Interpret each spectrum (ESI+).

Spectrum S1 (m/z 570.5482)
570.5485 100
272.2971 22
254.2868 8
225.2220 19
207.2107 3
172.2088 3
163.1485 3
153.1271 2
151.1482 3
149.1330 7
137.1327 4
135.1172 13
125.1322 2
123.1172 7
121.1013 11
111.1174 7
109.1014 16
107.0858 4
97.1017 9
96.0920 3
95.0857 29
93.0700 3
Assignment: Tentative composition C35H72NO4+. A better scan would help confirm this. Estimated probability 0.60. Elutes at 988 s.
Peak assignments: 93.0700 C7H9+; 95.0857 C7H11+; 97.1017 C7H13+; 107.0858 C8H11+; 109.1014 C8H13+; 111.1174 C8H15+; 121.1013 C9H13+; 123.1172 C9H15+; 125.1322 C9H17+; 135.1172 C10H15+; 137.1327 C10H17+; 149.1330 C11H17+; 151.1482 C11H19+; 153.1271 C10H17O+; 163.1485 C12H19+; 207.2107 C15H27+; 225.2220 C15H29O+; 570.5485 precursor

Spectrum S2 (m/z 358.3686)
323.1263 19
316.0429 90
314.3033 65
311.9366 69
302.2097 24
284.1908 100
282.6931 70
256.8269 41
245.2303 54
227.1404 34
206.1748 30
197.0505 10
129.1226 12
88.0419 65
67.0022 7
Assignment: Tentative composition C22H48NO2+. Elutes at 991 s.

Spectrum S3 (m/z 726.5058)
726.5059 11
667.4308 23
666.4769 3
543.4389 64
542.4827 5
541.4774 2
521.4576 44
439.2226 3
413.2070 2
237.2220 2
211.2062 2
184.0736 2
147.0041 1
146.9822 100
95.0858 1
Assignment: C38H74NNaO8P+; most likely C38H74NO8P as [M+Na]+. No structure assigned. Estimated probability 0.87. Elutes at 992 s.
Peak assignments: 146.9822 C2H5NaO4P+; 521.4576 C33H61O4+; 543.4389 C33H60NaO4+; 667.4308 C35H65NaO8P+; 726.5059 precursor

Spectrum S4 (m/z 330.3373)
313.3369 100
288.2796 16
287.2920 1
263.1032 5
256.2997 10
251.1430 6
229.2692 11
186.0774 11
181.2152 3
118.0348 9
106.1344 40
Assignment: Tentative composition C20H44NO2+. Elutes at 993 s.

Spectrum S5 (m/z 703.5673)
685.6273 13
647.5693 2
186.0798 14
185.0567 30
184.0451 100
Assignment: Tentative composition C47H75O4+. A better scan would help confirm this. Much of the strong signal is not assigned to this ion. Elutes at 993 s.

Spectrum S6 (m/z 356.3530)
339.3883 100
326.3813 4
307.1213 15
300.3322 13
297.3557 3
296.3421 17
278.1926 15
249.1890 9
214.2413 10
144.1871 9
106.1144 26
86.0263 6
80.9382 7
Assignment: The ion is C22H46NO2+. Elutes at 997 s.

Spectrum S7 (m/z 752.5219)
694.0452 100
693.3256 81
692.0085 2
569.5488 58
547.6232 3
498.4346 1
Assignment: Tentative composition C40H76NNaO8P+. Much of the strong signal is not assigned to this ion. Elutes at 1002 s.

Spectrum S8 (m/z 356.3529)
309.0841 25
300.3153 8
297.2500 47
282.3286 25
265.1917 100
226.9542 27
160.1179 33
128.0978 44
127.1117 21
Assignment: Tentative composition C22H46NO2+. Elutes at 1006 s.

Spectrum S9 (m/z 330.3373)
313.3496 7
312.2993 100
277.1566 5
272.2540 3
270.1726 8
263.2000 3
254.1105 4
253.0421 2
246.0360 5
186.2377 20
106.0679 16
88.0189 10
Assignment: Tentative composition C20H44NO2+. Elutes at 1010 s.

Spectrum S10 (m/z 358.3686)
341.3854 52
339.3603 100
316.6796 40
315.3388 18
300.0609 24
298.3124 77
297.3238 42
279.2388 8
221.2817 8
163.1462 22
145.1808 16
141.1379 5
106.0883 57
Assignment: The ion is C22H48NO2+. Elutes at 1011 s.

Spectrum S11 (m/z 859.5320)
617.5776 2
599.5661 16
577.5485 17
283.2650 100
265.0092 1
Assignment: Tentative composition C43H81NaO13P+. Elutes at 1014 s.

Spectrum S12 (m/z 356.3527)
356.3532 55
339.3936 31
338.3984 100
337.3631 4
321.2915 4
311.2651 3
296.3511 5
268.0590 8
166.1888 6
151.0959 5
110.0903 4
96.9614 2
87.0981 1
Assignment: Tentative composition C22H46NO2+. Much of the strong signal is not assigned to this ion. Elutes at 1015 s.

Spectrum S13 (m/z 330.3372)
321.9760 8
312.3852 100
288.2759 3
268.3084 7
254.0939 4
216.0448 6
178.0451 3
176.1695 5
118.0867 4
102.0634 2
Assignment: Tentative composition C20H44NO2+. Much of the strong signal is not assigned to this ion. Elutes at 1019 s.

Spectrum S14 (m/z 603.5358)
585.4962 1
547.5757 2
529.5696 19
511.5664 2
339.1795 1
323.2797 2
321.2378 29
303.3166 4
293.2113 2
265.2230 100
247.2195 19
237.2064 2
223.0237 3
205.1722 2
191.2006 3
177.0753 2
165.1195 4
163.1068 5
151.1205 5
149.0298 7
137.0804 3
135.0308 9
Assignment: Tentative composition C39H71O4+. Much of the strong signal is not assigned to this ion. Elutes at 1019 s.

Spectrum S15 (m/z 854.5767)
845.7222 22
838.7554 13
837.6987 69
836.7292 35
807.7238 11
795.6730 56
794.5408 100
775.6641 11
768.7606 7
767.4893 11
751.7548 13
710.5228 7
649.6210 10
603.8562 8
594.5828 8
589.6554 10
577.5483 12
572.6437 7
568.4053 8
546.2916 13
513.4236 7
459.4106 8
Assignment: Tentative composition C43H85NO13P+. A better scan would help confirm this. Much of the strong signal is not assigned to this ion. Elutes at 1021 s.

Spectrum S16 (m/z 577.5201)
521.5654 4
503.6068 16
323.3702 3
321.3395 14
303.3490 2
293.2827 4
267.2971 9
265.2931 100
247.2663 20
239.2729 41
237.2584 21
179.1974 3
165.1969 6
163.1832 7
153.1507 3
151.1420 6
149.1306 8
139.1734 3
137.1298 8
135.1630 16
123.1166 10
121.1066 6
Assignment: Tentative composition C37H69O4+. Much of the strong signal is not assigned to this ion. Elutes at 1023 s.

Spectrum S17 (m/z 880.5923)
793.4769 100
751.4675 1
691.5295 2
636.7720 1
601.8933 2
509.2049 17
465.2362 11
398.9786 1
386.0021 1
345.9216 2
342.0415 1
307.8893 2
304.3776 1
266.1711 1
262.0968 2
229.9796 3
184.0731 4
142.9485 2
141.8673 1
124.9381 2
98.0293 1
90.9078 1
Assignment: Tentative composition C45H87NO13P+. A better scan would help confirm this. Elutes at 1025 s.

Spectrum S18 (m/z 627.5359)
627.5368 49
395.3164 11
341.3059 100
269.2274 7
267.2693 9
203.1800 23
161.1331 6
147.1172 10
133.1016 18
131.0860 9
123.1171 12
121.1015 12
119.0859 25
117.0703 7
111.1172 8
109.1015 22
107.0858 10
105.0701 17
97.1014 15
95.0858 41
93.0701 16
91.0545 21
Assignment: Tentative composition C41H71O4+. Elutes at 1029 s.
Peak assignments: 91.0545 C7H7+; 93.0701 C7H9+; 95.0858 C7H11+; 97.1014 C7H13+; 105.0701 C8H9+; 107.0858 C8H11+; 109.1015 C8H13+; 111.1172 C8H15+; 117.0703 C9H9+; 119.0859 C9H11+; 121.1015 C9H13+; 123.1171 C9H15+; 131.0860 C10H11+; 133.1016 C10H13+; 147.1172 C11H15+; 161.1331 C12H17+; 203.1800 C15H23+; 267.2693 C18H35O+; 269.2274 C20H29+; 341.3059 C21H41O3+; 395.3164 C24H43O4+; 627.5368 precursor

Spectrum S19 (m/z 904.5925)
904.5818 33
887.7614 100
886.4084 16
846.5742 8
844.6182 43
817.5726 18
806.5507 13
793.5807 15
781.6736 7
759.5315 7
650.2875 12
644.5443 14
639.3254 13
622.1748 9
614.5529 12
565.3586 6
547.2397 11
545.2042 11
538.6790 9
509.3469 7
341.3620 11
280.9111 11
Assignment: Tentative composition C47H87NO13P+. Elutes at 1030 s.

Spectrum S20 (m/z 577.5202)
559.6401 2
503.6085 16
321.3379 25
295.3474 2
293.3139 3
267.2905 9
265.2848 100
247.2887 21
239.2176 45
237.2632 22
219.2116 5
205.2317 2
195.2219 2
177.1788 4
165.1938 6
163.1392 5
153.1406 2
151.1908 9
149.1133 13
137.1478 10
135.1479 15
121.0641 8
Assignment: Tentative composition C37H69O4+. A better scan would help confirm this. Much of the strong signal is not assigned to this ion. Elutes at 1032 s.

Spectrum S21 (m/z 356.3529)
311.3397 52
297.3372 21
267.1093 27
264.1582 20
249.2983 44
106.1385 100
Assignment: The ion is C22H46NO2+. Much of the strong signal is not assigned to this ion. Elutes at 1032 s.

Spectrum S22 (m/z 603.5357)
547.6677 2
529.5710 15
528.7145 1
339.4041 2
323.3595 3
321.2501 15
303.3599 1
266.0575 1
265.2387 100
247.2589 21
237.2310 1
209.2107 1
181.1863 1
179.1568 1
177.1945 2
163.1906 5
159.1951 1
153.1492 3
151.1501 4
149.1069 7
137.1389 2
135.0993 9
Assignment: The ion is C39H71O4+. A better scan would help confirm this. Much of the strong signal is not assigned to this ion. Elutes at 1036 s.

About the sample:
Sample origin: Homo sapiens
Mass spectrometer: LTQ Orbitrap Velos
Material: cells
Treatment: viral protein NSP1 plasmid
Strain: HEK293T
Time: 48 h
Project: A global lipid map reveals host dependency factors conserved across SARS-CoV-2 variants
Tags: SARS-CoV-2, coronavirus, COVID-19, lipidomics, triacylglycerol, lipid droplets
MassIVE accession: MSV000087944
